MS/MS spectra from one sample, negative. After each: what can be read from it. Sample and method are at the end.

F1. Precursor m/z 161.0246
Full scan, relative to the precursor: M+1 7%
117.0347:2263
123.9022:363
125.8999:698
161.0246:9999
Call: Precursor loses CO2 to 117.0347. [M-H]- of C9H6O3; best candidate, uncertain: 4-Hydroxycoumarin, O=c1cc(O)c2ccccc2o1. Class: Coumarins and derivatives. (p = 0.53). Eluted at 479 s.
Possible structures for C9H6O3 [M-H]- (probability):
4-Hydroxycoumarin, O=c1cc(O)c2ccccc2o1 0.53
none of these 0.47

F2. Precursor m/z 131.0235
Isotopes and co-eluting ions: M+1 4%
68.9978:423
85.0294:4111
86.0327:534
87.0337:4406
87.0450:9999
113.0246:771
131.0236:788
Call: Precursor loses CO2 to 87.0337. Small ions: 85.0294 C4H5O2-. Eluted at 482 s.

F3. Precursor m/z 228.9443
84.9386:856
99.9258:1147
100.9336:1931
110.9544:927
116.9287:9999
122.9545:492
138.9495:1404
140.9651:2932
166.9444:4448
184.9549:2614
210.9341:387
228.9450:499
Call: Likely inorganic or metal-containing ion. (p = 0.80). Eluted at 484 s.

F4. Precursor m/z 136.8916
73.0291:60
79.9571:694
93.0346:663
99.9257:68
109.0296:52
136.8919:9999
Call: Likely inorganic or metal-containing ion. (p = 0.80). Eluted at 485 s.

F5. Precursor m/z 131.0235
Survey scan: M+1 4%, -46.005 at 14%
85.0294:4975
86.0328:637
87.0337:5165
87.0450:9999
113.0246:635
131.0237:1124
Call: Precursor loses CO2 to 87.0337. Small ions: 85.0294 C4H5O2-. Eluted at 489 s.

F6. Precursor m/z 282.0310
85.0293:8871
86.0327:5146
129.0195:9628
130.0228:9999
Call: Small ions: 129.0195 C5H5O4-. Eluted at 490 s.

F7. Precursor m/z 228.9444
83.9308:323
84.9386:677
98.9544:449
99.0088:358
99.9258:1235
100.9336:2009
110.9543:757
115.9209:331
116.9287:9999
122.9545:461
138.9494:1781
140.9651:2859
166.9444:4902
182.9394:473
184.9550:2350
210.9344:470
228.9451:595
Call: Likely inorganic or metal-containing ion. (p = 0.80). Eluted at 491 s.

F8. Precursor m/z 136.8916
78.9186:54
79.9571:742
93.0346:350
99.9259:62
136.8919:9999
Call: Likely inorganic or metal-containing ion. (p = 0.80). Eluted at 494 s.

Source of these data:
Source: Mus musculus
Instrument: Thermo Exactive Plus Orbitrap
Genotype: wild type
Method: HILIC, negative mode
Material: bone marrow-derived macrophages
Time: 9 h
Treatment: LPS
Sample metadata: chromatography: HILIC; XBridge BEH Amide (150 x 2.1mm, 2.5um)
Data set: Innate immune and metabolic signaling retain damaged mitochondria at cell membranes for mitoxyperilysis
